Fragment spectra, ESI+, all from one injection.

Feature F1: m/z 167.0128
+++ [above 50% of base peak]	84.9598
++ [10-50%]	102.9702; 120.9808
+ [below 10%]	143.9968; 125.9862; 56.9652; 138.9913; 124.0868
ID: Likely inorganic or metal-containing ion. (p = 0.80). Retention 444 s.

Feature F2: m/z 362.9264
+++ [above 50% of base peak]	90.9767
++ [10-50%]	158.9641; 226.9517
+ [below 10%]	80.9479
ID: Reads as salt cluster ion (C5H5O10Na6+). (p = 0.94). Retention 443 s.

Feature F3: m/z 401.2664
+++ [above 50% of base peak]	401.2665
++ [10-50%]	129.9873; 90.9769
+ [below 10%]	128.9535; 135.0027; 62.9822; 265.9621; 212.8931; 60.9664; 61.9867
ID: The ion is C23H38NaO4+. Another ion of the same compound would help confirm this. Retention 444 s.

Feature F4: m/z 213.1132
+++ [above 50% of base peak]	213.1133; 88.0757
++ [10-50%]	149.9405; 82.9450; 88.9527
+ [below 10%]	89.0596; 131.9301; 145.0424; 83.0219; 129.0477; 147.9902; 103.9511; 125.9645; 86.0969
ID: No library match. No formula scored well. Small ions: 89.0596 C4H9O2+, 88.0757 C4H10NO+. Retention 441 s.

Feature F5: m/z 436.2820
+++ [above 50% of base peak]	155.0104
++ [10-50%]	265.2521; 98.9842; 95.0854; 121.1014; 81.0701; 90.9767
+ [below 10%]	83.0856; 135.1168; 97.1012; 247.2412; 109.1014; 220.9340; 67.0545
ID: Ion formula probably C21H43NO6P+. (p = 0.89). Retention 443 s.
Peak assignments: 265.2521 C18H33O+ | 247.2412 C18H31+ | 155.0104 C3H8O5P+ | 135.1168 C10H15+ | 121.1014 C9H13+ | 109.1014 C8H13+ | 98.9842 H4O4P+ | 97.1012 C7H13+ | 95.0854 C7H11+ | 83.0856 C6H11+ | 81.0701 C6H9+ | 67.0545 C5H7+

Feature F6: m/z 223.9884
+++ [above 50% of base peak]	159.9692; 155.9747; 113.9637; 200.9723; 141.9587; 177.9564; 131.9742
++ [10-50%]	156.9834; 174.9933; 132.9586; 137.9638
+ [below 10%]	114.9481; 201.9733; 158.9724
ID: Likely inorganic or metal-containing ion. (p = 0.80). Retention 452 s.

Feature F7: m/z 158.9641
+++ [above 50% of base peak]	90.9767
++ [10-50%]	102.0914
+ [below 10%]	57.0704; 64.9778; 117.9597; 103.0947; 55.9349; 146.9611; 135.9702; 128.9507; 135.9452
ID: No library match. No formula scored well. Retention 453 s.

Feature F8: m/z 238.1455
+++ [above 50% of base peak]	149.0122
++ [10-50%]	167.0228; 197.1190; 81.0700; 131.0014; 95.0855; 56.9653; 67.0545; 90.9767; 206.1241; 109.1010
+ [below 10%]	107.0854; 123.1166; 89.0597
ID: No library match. No formula scored well. Small ions: 109.1010 C8H13+, 107.0854 C8H11+, 95.0855 C7H11+, 89.0597 C4H9O2+, 81.0700 C6H9+, 67.0545 C5H7+. Retention 449 s.

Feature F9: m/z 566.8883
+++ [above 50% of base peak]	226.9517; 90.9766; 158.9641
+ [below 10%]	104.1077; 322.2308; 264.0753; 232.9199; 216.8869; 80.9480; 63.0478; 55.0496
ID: Likely inorganic or metal-containing ion. (p = 0.80). Retention 445 s.

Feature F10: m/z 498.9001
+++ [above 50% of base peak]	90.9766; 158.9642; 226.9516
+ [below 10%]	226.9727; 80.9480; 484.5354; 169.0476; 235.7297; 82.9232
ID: Reads as salt cluster ion (C7H3O10F6Na6+). (p = 0.96). Retention 439 s.

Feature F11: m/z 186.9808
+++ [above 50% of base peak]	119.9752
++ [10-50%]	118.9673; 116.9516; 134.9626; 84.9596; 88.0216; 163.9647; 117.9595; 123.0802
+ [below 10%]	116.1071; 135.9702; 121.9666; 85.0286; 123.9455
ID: Likely inorganic or metal-containing ion. (p = 0.80). Retention 436 s.

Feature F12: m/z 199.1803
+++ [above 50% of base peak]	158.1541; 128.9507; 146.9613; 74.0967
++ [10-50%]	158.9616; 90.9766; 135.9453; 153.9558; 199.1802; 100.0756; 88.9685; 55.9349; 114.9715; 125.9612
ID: Ion formula probably C11H23N2O+. Much of the strong signal is not assigned to this ion. Retention 439 s.

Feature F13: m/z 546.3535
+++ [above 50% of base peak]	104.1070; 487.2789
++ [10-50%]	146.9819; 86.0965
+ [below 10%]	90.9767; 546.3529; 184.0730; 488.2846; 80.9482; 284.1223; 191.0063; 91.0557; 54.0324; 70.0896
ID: C26H54NNaO7P+; most likely C26H54NO7P as [M+Na]+. No structure assigned. Likely class: Glycerophospholipids. (p = 0.96). Retention 436 s.
Peak assignments: 546.3529 C26H54NNaO7P+ (precursor) | 487.2789 C23H45NaO7P+ (C3H9N lost) | 146.9819 C2H5NaO4P+ | 104.1070 C5H14NO+ | 86.0965 C5H12N+

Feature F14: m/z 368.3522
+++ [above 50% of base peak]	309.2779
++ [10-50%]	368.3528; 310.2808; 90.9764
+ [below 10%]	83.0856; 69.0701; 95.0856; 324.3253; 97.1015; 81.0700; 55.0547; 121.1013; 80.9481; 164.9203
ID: A weak lead: FA 18:1 ester of choline, C23H46NO2, [M]+. (p = 0.64). Retention 438 s.
Peak assignments: 368.3528 C23H46NO2+ (precursor) | 324.3253 C21H42NO+ (C2H4O lost) | 309.2779 C20H37O2+ (C3H9N lost) | 97.1015 C7H13+ | 95.0856 C7H11+ | 83.0856 C6H11+ | 69.0701 C5H9+

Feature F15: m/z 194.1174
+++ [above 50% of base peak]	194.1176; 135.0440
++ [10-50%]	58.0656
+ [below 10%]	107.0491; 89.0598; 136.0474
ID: [M]+ of C11H16NO2; best candidate, uncertain: (4-carboxyphenyl)methyl-trimethylazanium, C[N+](C)(C)Cc1ccc(C(=O)O)cc1. (p = 0.58). Retention 448 s.
Peak assignments: 194.1176 C11H16NO2+ (precursor) | 135.0440 C8H7O2+ (C3H9N lost) | 107.0491 C7H7O+ (C4H9NO lost) | 58.0656 C3H8N+
Structure candidates for C11H16NO2 [M]+, most likely first: (4-carboxyphenyl)methyl-trimethylazanium, C[N+](C)(C)Cc1ccc(C(=O)O)cc1 (0.58) | (3-carboxyphenyl)methyl-trimethylazanium, C[N+](C)(C)Cc1cccc(C(=O)O)c1 (0.06) | something else (0.36)

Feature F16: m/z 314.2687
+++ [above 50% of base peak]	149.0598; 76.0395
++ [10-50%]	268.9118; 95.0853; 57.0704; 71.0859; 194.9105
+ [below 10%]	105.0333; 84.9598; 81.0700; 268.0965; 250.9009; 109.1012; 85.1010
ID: The ion is C18H36NO3+. Retention 438 s.

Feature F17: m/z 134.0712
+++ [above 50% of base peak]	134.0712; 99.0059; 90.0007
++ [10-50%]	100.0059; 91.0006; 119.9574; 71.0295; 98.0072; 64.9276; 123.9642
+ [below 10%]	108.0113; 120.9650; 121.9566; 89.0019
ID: The ion is C7H8N3+. This scan alone may not settle the call. Much of the strong signal is not assigned to this ion. Retention 442 s.

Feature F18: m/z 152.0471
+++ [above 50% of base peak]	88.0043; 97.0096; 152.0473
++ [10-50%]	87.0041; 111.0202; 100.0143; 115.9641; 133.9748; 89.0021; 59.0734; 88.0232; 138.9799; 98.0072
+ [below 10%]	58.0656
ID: Ion formula probably C6H11KNO+. Another ion of the same compound would help confirm this. Much of the strong signal is not assigned to this ion. Retention 447 s.

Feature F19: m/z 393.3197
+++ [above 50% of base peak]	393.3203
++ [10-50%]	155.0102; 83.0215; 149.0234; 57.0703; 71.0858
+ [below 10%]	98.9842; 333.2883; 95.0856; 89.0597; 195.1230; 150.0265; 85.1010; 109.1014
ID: Ion formula probably C20H42N4NaO2+. Another ion of the same compound would help confirm this. (p = 0.70). Retention 443 s.
Peak assignments: 393.3203 C20H42N4NaO2+ (precursor) | 333.2883 C19H38N2NaO+ (CH4N2O lost) | 109.1014 C8H13+ | 95.0856 C7H11+ | 85.1010 C6H13+ | 71.0858 C5H11+ | 57.0703 C4H9+

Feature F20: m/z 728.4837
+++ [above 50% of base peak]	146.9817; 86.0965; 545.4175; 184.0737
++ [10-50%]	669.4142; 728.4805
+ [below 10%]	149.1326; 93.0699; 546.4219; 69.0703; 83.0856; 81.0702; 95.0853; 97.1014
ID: A weak lead: PC 29:1;O, C37H72NO9P, [M+Na]+. (p = 0.50). Retention 452 s.
Peak assignments: 728.4805 C37H72NNaO9P+ (precursor) | 545.4175 C32H58NaO5+ | 149.1326 C11H17+ | 146.9817 C2H5NaO4P+ | 95.0853 C7H11+ | 93.0699 C7H9+ | 86.0965 C5H12N+ | 83.0856 C6H11+ | 81.0702 C6H9+ | 69.0703 C5H9+

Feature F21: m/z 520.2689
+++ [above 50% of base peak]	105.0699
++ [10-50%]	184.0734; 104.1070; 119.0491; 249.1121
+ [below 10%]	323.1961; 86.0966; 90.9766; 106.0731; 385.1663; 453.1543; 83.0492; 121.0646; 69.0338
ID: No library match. No formula scored well. Small ions: 105.0699 C8H9+, 104.1070 C5H14NO+, 86.0966 C5H12N+. Retention 450 s.

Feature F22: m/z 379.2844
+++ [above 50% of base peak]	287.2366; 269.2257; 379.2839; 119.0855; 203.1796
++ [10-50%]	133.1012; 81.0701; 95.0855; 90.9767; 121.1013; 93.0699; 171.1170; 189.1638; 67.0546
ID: C23H39O4+; most likely C23H38O4 as [M+H]+. No structure assigned. Likely class: Glycerolipids. (p = 0.98). Retention 444 s.
Peak assignments: 379.2839 C23H39O4+ (precursor) | 287.2366 C20H31O+ (C3H8O3 lost) | 269.2257 C20H29+ | 203.1796 C15H23+ | 189.1638 C14H21+ | 171.1170 C13H15+ | 133.1012 C10H13+ | 121.1013 C9H13+ | 119.0855 C9H11+ | 95.0855 C7H11+ | 93.0699 C7H9+ | 81.0701 C6H9+ | 67.0546 C5H7+

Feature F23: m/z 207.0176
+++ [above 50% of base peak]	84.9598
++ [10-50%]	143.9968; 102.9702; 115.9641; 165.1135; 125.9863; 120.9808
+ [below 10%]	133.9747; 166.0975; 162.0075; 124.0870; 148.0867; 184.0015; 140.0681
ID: Likely inorganic or metal-containing ion. (p = 0.80). Retention 451 s.

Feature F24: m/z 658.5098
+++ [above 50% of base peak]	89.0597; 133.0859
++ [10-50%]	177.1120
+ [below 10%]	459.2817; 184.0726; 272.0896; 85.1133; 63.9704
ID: C33H72NO11+; most likely C33H68O11 as [M+NH4]+. No structure assigned. (p = 0.78). Retention 440 s.
Peak assignments: 459.2817 C20H43O11+ | 177.1120 C8H17O4+ | 133.0859 C6H13O3+ | 89.0597 C4H9O2+
Structure candidates for C33H68O11 [M+NH4]+, most likely first: C13-Alcohol-10-ethoxylate, CCCCCCCCCCCCCOCCOCCOCCOCCOCCOCCOCCOCCOCCOCCO (0.23) | CCCCCCCCCCCC(C)OCCOCCOCCOCCOCCOCCOCCOCCOCCOCCO (0.20) | CC(C)CCCCCCCCCCOCCOCCOCCOCCOCCOCCOCCOCCOCCOCCO (0.05) | something else (0.52)

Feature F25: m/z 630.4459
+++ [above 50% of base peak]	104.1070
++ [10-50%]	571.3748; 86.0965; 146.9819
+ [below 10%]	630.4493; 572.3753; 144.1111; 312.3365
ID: A weak lead: LPC 24:0, C32H66NO7P, [M+Na]+. (p = 0.52). Retention 452 s.
Peak assignments: 630.4493 C32H66NNaO7P+ (precursor) | 571.3748 C29H57NaO7P+ (C3H9N lost) | 146.9819 C2H5NaO4P+ | 104.1070 C5H14NO+ | 86.0965 C5H12N+

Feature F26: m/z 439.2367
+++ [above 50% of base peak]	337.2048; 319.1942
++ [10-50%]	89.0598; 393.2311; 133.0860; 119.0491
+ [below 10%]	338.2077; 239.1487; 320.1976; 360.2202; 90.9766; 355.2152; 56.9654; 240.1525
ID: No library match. Candidate ion formulas, none certain: C20H41O6P2+ (92% of fragment height). Mass differences fit CH2O2 to 393.2311. Small ions: 133.0860 C6H13O3+, 89.0598 C4H9O2+. Retention 446 s.

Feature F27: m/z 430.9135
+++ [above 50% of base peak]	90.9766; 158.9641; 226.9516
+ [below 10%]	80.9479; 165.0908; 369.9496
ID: Reads as salt cluster ion (C6H6O12Na7+). (p = 0.84). Retention 454 s.

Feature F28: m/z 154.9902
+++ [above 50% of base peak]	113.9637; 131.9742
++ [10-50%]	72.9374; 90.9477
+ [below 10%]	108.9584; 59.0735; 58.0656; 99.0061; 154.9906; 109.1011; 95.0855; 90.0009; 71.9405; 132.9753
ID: Likely inorganic or metal-containing ion. (p = 0.80). Retention 453 s.

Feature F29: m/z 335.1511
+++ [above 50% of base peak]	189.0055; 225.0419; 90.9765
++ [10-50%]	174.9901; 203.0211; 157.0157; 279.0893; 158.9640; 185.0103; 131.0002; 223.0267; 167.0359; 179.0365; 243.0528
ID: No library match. No formula scored well. Mass differences fit C4H8 to 279.0893. Retention 451 s.
